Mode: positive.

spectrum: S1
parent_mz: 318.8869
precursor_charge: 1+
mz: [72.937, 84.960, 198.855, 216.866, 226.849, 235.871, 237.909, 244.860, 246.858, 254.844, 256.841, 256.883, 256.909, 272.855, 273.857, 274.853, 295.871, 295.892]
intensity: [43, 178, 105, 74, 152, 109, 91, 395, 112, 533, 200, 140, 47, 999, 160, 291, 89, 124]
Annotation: Likely inorganic or metal-containing ion. Eluted at 8.4 min.

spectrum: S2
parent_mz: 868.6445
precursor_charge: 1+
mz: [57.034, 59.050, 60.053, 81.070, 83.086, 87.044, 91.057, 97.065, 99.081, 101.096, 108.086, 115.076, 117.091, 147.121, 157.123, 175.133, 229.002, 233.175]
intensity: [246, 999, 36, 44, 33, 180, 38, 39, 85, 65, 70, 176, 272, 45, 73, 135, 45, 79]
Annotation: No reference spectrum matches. No confident formula. Fragments with one fitting formula: 157.123 C9H17O2+, 117.091 C6H13O2+, 115.076 C6H11O2+, 101.096 C6H13O+, 99.081 C6H11O+, 87.044 C4H7O2+, 59.050 C3H7O+, 57.034 C3H5O+. Eluted at 7.2 min.

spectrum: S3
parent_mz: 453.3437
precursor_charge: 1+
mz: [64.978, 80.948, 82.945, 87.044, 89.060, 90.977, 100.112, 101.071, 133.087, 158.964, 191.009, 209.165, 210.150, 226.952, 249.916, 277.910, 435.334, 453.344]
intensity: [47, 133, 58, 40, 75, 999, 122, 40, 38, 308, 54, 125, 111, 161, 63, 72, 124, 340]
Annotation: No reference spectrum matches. No confident formula. Neutral losses: H2O to 435.334. Fragments with one fitting formula: 100.112 C6H14N+, 89.060 C4H9O2+. Eluted at 7.7 min.

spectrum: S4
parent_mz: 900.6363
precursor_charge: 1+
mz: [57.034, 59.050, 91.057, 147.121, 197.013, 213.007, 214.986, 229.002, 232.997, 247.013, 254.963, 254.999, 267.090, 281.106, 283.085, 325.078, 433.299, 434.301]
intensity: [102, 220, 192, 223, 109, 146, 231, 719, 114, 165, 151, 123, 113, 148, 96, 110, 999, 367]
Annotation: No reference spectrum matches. No confident formula. Fragments with one fitting formula: 59.050 C3H7O+, 57.034 C3H5O+. Eluted at 7.4 min.

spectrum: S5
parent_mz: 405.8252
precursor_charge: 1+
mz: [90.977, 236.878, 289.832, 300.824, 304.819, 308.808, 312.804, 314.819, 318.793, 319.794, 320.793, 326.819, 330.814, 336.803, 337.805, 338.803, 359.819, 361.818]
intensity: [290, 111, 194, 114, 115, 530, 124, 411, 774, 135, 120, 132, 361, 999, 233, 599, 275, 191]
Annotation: Likely inorganic or metal-containing ion. Eluted at 7.8 min.

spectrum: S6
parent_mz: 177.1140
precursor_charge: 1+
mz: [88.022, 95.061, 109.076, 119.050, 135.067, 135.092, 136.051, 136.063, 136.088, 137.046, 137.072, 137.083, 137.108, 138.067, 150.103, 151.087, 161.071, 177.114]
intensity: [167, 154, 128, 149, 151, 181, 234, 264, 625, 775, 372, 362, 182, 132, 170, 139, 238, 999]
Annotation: Tentative composition C9H13N4+. This ion alone may not settle the call. Eluted at 7.4 min.

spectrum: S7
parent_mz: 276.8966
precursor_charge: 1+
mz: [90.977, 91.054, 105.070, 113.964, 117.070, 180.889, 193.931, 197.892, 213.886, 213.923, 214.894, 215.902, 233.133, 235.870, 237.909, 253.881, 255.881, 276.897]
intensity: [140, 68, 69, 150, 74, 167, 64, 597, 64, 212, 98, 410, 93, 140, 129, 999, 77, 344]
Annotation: Likely inorganic or metal-containing ion. Eluted at 8.3 min.

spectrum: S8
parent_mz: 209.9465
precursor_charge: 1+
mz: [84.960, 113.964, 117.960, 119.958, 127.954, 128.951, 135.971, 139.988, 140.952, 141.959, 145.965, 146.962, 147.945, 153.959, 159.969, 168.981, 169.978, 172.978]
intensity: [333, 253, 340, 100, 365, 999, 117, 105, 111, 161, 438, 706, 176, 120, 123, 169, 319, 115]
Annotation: Likely inorganic or metal-containing ion. Eluted at 7.7 min.

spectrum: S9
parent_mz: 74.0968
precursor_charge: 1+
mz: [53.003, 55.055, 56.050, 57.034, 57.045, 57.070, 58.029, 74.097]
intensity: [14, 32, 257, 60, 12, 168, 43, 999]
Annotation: Ion formula C4H12N+; adduct and structure open. Eluted at 8.2 min.

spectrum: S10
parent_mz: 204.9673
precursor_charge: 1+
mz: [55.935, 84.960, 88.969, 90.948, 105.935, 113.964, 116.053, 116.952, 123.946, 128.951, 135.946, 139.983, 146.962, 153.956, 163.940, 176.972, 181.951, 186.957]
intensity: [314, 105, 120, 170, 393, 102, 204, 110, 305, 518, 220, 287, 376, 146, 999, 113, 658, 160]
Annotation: Likely inorganic or metal-containing ion. Eluted at 8.8 min.

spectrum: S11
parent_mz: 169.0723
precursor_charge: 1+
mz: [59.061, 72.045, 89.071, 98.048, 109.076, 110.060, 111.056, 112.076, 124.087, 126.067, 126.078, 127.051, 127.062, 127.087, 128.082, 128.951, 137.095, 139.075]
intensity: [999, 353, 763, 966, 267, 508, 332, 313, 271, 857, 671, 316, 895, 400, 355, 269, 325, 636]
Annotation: Likely formula C6H8N4O2 ([M+H]+, ion C6H9N4O2+). Eluted at 7.5 min.

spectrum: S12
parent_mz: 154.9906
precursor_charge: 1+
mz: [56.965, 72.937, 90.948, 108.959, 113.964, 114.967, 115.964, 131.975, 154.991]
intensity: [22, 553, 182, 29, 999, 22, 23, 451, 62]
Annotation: Likely inorganic or metal-containing ion. Eluted at 9.0 min.

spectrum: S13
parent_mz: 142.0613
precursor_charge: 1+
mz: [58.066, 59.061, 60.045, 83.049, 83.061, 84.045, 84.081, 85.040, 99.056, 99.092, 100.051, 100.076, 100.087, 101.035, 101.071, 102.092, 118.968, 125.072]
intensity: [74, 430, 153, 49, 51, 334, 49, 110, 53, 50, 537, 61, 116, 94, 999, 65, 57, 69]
ann: ["C3H8N+", "C2H7N2+", "C2H6NO+", null, "C4H7N2+", "C4H6NO+", null, "C3H5N2O+", "C4H7N2O+", null, "C3H6N3O+", null, null, "C3H5N2O2+", null, null, null, null]
Annotation: Tentative composition C5H8N3O2+. Eluted at 7.2 min.

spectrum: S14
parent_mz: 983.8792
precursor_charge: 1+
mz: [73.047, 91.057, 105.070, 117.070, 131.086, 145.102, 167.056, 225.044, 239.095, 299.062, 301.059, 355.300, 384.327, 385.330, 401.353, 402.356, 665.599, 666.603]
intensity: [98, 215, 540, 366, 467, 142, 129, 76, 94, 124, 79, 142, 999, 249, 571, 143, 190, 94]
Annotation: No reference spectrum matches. No confident formula. Fragments with one fitting formula: 145.102 C11H13+, 131.086 C10H11+, 117.070 C9H9+, 105.070 C8H9+. Eluted at 7.3 min.

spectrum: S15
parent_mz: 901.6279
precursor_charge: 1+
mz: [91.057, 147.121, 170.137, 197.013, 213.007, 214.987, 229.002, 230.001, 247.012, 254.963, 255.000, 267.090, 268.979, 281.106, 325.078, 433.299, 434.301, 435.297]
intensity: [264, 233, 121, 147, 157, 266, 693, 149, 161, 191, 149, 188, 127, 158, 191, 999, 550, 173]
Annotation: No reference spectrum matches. No confident formula. Eluted at 7.1 min.

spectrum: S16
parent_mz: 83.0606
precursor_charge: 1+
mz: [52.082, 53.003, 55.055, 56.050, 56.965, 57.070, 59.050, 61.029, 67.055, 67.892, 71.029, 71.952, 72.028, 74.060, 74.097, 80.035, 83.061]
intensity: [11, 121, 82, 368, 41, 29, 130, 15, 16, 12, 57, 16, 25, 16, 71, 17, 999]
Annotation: Likely formula C4H6N2 ([M+H]+, ion C4H7N2+). Eluted at 8.4 min.

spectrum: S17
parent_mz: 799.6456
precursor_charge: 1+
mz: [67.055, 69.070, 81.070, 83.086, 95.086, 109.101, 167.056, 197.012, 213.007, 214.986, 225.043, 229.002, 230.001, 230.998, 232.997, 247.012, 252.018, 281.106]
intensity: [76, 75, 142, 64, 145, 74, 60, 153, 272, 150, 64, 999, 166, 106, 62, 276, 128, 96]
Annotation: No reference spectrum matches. No confident formula. Fragments with one fitting formula: 109.101 C8H13+, 95.086 C7H11+, 83.086 C6H11+, 81.070 C6H9+, 69.070 C5H9+, 67.055 C5H7+. Eluted at 7.1 min.

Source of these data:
Organism or sample type: Mus musculus
Acquired on: Q Exactive
Study design: Fecal samples from additional Ldlr-/- mice were collected over time to study how diet and intermittent hypoxia and hypercapnia affect the gut metabolome, especially microbial conjugated bile acids. The design is longitudinal with repeated fecal sampling per mouse.
Preparation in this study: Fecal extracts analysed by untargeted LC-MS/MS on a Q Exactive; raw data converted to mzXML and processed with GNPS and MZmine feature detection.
Sample metadata: material: feces
Dataset: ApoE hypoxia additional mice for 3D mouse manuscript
Tags: bile acids, murine
Accession: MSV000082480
